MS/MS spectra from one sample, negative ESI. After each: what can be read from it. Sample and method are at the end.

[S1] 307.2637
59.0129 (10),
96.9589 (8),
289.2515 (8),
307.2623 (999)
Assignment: A weak lead: FA 20:2, C20H36O2, [M-H]-.
Peaks: 59.0129 C2H3O2-; 289.2515 C20H33O- (loss of H2O); 307.2623 C20H35O2- precursor

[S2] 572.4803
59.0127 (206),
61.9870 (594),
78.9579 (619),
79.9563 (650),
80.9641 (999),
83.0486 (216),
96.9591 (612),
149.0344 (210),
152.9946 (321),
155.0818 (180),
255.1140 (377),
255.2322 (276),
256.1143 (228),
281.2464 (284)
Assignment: Low-mass fragments fit 155.0818 C7H11N2O2-, 59.0127 C2H3O2-.

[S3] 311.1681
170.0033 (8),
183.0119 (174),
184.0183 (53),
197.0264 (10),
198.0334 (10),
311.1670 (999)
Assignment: Likely formula C17H28O3S ([M-H]-, ion C17H27O3S-).

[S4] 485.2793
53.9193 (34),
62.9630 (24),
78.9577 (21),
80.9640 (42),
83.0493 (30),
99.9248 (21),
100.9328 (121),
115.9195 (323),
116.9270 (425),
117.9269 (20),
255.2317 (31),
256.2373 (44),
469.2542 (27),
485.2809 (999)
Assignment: Best ion formula, uncertain: C22H44O9P-. The selected precursor is its M+2 isotope peak.

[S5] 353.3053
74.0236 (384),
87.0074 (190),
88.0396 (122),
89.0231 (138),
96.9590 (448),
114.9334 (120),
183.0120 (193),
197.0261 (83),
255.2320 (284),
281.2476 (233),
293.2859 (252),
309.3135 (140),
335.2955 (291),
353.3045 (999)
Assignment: The ion is C22H41O3-.

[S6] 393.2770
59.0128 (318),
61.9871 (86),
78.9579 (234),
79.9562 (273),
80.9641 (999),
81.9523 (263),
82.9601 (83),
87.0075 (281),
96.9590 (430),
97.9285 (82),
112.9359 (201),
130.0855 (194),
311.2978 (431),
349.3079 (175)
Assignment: Low-mass fragments fit 87.0075 C3H3O3-, 59.0128 C2H3O2-.

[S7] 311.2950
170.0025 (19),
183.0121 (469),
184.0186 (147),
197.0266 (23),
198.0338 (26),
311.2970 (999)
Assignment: Best ion formula, uncertain: C20H39O2-.

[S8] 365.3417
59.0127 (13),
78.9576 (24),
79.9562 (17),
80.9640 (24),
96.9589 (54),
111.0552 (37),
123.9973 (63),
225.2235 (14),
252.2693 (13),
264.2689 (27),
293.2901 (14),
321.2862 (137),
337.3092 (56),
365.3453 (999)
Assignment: Neutral losses: C2H4 to 337.3092. Low-mass fragments fit 111.0552 C5H7N2O-.

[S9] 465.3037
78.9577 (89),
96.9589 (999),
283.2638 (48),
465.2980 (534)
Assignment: Tentative formulas, best first: C27H45O4S-, score 0.60. Top candidate: [M-H]- of C27H46O4S.

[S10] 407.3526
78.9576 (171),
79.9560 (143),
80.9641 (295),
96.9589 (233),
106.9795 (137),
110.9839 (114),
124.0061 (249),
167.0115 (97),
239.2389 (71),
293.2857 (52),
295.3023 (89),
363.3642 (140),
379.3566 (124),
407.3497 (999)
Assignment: Best ion formula, uncertain: C26H47O3-.

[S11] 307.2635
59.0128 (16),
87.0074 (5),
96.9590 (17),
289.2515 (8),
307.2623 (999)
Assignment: Best ion formula, uncertain: C20H35O2-.
Peaks: 59.0128 C2H3O2-; 289.2515 C20H33O- (loss of H2O); 307.2623 C20H35O2- precursor

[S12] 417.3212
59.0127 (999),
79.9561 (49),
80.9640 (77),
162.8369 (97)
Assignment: Best ion formula, uncertain: C23H45O6-.
Peaks: 59.0127 C2H3O2-

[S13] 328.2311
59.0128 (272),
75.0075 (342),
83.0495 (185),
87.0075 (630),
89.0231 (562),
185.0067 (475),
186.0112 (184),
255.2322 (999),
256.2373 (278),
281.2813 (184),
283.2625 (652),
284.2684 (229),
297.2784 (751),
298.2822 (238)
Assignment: Low-mass fragments fit 89.0231 C3H5O3-, 87.0075 C3H3O3-, 83.0495 C5H7O-, 75.0075 C2H3O3-, 59.0128 C2H3O2-. Often a marker: 89.0231 (lactate); isomers are possible.

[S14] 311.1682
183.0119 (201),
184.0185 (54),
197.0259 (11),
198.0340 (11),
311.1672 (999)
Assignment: Likely formula C17H28O3S ([M-H]-, ion C17H27O3S-).

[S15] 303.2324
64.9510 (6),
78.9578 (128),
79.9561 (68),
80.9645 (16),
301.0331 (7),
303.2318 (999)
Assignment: Best ion formula, uncertain: C20H31O2-.

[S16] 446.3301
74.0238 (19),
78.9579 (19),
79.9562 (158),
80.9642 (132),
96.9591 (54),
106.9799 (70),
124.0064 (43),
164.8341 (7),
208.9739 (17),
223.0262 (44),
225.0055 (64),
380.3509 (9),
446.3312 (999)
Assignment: Tentative formulas, best first: C24H48NO4S-, score 0.86. Top candidate: [M-H]- of C24H49NO4S. If C24H48NO4S-: fragment formulas: 380.3509 C24H46NO2-, 124.0064 C2H6NO3S-, 106.9799 C2H3O3S-, 96.9591 HO4S-, 80.9642 HO3S-, 74.0238 C2H4NO2-.

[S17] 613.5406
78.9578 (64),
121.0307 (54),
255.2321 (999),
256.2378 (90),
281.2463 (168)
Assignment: Best ion formula, uncertain: C37H73O6-.
Peaks: 255.2321 C16H31O2-; 281.2463 C18H33O2-

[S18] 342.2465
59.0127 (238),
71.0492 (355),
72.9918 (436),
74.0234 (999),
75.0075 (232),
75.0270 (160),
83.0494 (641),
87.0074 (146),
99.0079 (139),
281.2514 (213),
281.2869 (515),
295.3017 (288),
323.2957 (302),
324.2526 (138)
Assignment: Low-mass fragments fit 99.0079 C4H3O3-, 87.0074 C3H3O3-, 83.0494 C5H7O-, 75.0075 C2H3O3-, 59.0127 C2H3O2-.

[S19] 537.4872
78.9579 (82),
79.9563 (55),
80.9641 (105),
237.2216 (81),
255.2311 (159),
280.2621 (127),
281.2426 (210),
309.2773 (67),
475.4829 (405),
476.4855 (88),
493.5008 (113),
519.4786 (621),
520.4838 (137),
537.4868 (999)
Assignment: Likely formula C34H66O4 ([M-H]-, ion C34H65O4-).

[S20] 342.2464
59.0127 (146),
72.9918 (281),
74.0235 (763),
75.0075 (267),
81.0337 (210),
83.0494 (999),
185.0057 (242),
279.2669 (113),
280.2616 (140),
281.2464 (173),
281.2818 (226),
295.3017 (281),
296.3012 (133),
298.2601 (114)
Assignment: Tentative formulas, best first: C19H36NO2S-, score 0.62. Top candidate: [M-H]- of C19H37NO2S. If C19H36NO2S-: fragments: 281.2464 C18H33O2-, 280.2616 C18H34NO-, 279.2669 C19H35O-, 83.0494 C5H7O-, 81.0337 C5H5O-, 74.0235 C2H4NO2-, 59.0127 C2H3O2-.

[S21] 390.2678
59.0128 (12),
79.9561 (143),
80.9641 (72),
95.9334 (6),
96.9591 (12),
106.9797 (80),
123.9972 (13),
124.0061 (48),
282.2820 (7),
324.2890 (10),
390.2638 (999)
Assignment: [M-H]- of C20H41NO4S; a weak lead is Tau-C18:0, CCCCCCCCCCCCCCCCCC(=O)NCCS(=O)(=O)O or something close to it. Likely class: Fatty Acyls.
Peaks: 59.0128 C2H3O2-; 80.9641 HO3S-; 96.9591 HO4S-; 106.9797 C2H3O3S-; 124.0061 C2H6NO3S-; 324.2890 C20H38NO2- (loss of H2O2S); 390.2638 C20H40NO4S- precursor
Chance of each structure for C20H41NO4S [M-H]-: Tau-C18:0, CCCCCCCCCCCCCCCCCC(=O)NCCS(=O)(=O)O, p=0.59; none of these, p=0.41

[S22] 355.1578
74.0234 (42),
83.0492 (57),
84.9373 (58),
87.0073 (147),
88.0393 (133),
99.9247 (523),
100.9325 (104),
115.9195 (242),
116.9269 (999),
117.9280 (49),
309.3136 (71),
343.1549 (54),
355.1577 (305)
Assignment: Probably not a sample metabolite as such: iron adduct ion, FeC17H31O4-.

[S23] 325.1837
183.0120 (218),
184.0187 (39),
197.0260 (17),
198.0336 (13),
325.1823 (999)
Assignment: Best ion formula, uncertain: C18H29O3S-. The call may need more than this one scan.

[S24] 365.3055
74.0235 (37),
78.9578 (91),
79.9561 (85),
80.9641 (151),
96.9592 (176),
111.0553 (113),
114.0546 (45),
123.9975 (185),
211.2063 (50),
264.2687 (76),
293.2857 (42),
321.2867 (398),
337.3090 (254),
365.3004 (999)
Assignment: Neutral losses: CO to 337.3090. Low-mass fragments fit 114.0546 C5H8NO2-, 111.0553 C5H7N2O-, 74.0235 C2H4NO2-.

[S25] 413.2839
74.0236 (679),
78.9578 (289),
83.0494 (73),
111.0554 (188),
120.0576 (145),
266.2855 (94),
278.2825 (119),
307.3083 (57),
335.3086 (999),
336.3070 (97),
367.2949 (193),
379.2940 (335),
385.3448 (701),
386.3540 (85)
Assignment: Neutral losses: H2S to 379.2940. Low-mass fragments fit 111.0554 C5H7N2O-, 83.0494 C5H7O-, 74.0236 C2H4NO2-. Often a marker: 74.0236 (glycinate); isomers are possible.

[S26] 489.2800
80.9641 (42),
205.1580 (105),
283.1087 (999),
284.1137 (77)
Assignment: Tentative formulas, best first: C25H46O5PS-, score 0.54; C27H41N2O4S-, score 0.09. Top candidate: [M-H]- of C25H47O5PS. If C25H46O5PS-: assigned ions: 283.1087 C14H20O4P-, 205.1580 C14H21O-.

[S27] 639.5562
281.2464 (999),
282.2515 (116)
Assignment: Tentative formulas, best first: C39H75O6-, score 0.83.

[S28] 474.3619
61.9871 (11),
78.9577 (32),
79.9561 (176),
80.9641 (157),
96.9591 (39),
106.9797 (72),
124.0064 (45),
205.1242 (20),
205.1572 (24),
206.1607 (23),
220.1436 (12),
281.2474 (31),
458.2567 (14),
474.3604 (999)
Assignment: [M-H]- of C26H53NO4S; a weak lead is N-tetracosanoyl-taurine, CCCCCCCCCCCCCCCCCCCCCCCC(=O)NCCS(=O)(=O)O or something close to it.
Peaks: 80.9641 HO3S-; 96.9591 HO4S-; 106.9797 C2H3O3S-; 124.0064 C2H6NO3S-; 281.2474 C18H33O2- (loss of C8H19NO2S); 474.3604 C26H52NO4S- precursor
Chance of each structure for C26H53NO4S [M-H]-: N-tetracosanoyl-taurine, CCCCCCCCCCCCCCCCCCCCCCCC(=O)NCCS(=O)(=O)O, p=0.63; none of these, p=0.37

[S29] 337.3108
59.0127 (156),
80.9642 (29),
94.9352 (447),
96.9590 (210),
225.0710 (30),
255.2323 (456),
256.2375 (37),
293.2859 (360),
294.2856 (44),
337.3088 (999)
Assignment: Likely formula C22H42O2 ([M-H]-, ion C22H41O2-).

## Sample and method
Study organism: Rattus norvegicus
Mass spectrometer: Thermo Q Exactive HF-X Orbitrap
Preparation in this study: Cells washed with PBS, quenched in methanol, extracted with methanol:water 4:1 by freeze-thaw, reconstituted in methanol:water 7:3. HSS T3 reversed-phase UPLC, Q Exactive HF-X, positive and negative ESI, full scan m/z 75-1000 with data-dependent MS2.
This injection: method: negative ion mode, reversed phase HSS T3; material: Rat H9C2 cell line; chromatography: Reversed phase; ACQUITY UPLC HSS T3 (100 x 2.1mm,1.8um)
Dataset: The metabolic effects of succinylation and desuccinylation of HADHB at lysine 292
